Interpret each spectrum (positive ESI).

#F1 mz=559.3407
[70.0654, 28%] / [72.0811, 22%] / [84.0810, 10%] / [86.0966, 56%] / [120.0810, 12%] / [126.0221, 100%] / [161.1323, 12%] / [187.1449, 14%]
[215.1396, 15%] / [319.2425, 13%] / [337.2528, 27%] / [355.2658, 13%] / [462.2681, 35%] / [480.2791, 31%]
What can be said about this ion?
Formula candidates: C28H51N2O7S+ (97% of fragment height). Small ions: 161.1323 C12H17+, 120.0810 C8H10N+, 86.0966 C5H12N+, 84.0810 C5H10N+, 72.0811 C4H10N+, 70.0654 C4H8N+. Commonly read as 86.0966 (leucine or isoleucine immonium), 70.0654 (proline immonium), though other structures fit. RT 3.7 min.

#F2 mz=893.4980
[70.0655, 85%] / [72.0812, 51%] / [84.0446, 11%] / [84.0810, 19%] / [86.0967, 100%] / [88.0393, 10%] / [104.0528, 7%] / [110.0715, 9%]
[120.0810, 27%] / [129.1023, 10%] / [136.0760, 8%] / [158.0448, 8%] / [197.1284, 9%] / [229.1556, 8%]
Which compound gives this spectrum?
Small ions: 136.0760 C8H10NO+, 120.0810 C8H10N+, 110.0715 C5H8N3+, 88.0393 C3H6NO2+, 86.0967 C5H12N+, 84.0810 C5H10N+, 84.0446 C4H6NO+, 72.0812 C4H10N+, 70.0655 C4H8N+. Commonly read as 120.0810 (phenylalanine immonium), 86.0967 (leucine or isoleucine immonium), 84.0810 (lysine or pipecolate immonium), though other structures fit. RT 3.7 min.

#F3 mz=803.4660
[70.0655, 95%] (C4H8N+) / [72.0811, 24%] (C4H10N+) / [86.0966, 88%] (C5H12N+) / [120.0810, 100%] (C8H10N+) / [143.1181, 28%] (C7H15N2O+) / [157.0974, 19%] (C7H13N2O2+) / [167.0817, 60%] (C8H11N2O2+) / [171.1130, 33%] (C8H15N2O2+)
[185.0923, 59%] (C8H13N2O3+) / [280.1655, 45%] (C14H22N3O3+) / [298.1765, 36%] (C14H24N3O4+) / [314.1494, 16%] (C17H20N3O3+) / [397.2448, 13%] / [486.2938, 18%] (C22H40N5O7+)
Identity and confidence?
Best ion formula, uncertain: C39H63N8O10+. (p = 0.59). RT 3.7 min.

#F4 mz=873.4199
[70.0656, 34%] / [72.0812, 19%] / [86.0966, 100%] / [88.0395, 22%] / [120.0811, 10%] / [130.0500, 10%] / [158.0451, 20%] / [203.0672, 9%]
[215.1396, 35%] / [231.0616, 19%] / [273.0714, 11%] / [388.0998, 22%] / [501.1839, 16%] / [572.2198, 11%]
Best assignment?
Small ions: 158.0451 C6H8NO4+, 130.0500 C5H8NO3+, 120.0811 C8H10N+, 88.0395 C3H6NO2+, 86.0966 C5H12N+, 72.0812 C4H10N+, 70.0656 C4H8N+. Commonly read as 86.0966 (leucine or isoleucine immonium), 70.0656 (proline immonium), though other structures fit. RT 3.7 min.

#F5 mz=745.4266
[70.0655, 35%] (C4H8N+) / [72.0811, 11%] (C4H10N+) / [86.0966, 100%] (C5H12N+) / [130.0652, 13%] (C9H8N+) / [159.0920, 34%] (C10H11N2+) / [187.0868, 14%] (C11H11N2O+) / [200.1433, 11%] (C14H18N+) / [227.1544, 9%] (C15H19N2+)
[255.1495, 22%] (C16H19N2O+) / [269.1606, 14%] / [272.1762, 30%] (C16H22N3O+) / [287.1712, 9%] (C12H23N4O4+) / [297.1558, 15%] / [315.1657, 11%]
Annotation?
Best ion formula, uncertain: C36H57N8O9+. (p = 0.53). RT 3.7 min.

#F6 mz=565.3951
[60.0562, 3%] / [70.0655, 32%] (C4H8N+) / [72.0811, 15%] (C4H10N+) / [84.0447, 3%] (C4H6NO+) / [84.0809, 3%] (C5H10N+) / [86.0966, 38%] (C5H12N+) / [112.0874, 9%] (C5H10N3+) / [115.0865, 3%] (C5H11N2O+)
[116.0707, 12%] (C5H10NO2+) / [120.0809, 11%] (C8H10N+) / [129.1023, 3%] / [158.0927, 28%] (C6H12N3O2+) / [175.1197, 17%] (C6H15N4O2+) / [565.3967, 100%] (C30H53N4O6+ (precursor))
Which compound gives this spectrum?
Tentatively Arg-CA, CC(CCC(=O)NC(CCCNC(=N)N)C(=O)O)C1CCC2C3C(O)CC4CC(O)CCC4(C)C3CC(O)C12C or a related isomer (C30H52N4O6, [M+H]+). Likely class: Steroids and steroid derivatives. (p = 0.64). RT 3.7 min.

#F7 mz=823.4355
[70.0655, 100%] (C4H8N+) / [72.0811, 62%] (C4H10N+) / [84.0445, 11%] (C4H6NO+) / [84.0810, 9%] (C5H10N+) / [86.0965, 57%] (C5H12N+) / [120.0810, 34%] (C8H10N+) / [129.1023, 18%] / [171.1127, 8%] (C8H15N2O2+)
[181.0970, 54%] (C9H13N2O2+) / [199.1073, 10%] (C9H15N2O3+) / [211.1439, 8%] (C11H19N2O2+) / [214.1186, 18%] (C9H16N3O3+) / [280.1651, 19%] (C14H22N3O3+) / [394.2102, 18%]
Identity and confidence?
Likely formula C41H58N8O10 ([M+H]+, ion C41H59N8O10+). A better scan would help confirm this. (p = 0.77). RT 3.7 min.

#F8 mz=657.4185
[70.0655, 50%] (C4H8N+) / [72.0812, 32%] (C4H10N+) / [84.0443, 6%] (C4H6NO+) / [84.0810, 5%] (C5H10N+) / [86.0966, 100%] (C5H12N+) / [120.0809, 12%] (C8H10N+) / [136.0759, 8%] (C8H10NO+) / [157.1338, 11%] (C8H17N2O+)
[185.1284, 19%] (C9H17N2O2+) / [199.1803, 8%] (C11H23N2O+) / [200.1393, 10%] (C9H18N3O2+) / [215.1394, 10%] (C10H19N2O3+) / [243.1340, 10%] (C11H19N2O4+) / [284.1971, 11%] (C14H26N3O3+)
Best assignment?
Best ion formula, uncertain: C31H57N6O9+. Another ion of the same compound would help confirm this. (p = 0.51). RT 3.7 min.

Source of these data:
Species: Mus musculus
MS platform: Q Exactive
Preparation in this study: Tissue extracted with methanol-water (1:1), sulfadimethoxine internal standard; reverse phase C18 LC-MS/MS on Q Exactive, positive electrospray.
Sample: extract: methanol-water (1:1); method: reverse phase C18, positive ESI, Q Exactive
Title: ABX 3D Mouse Plates 1-16
Repository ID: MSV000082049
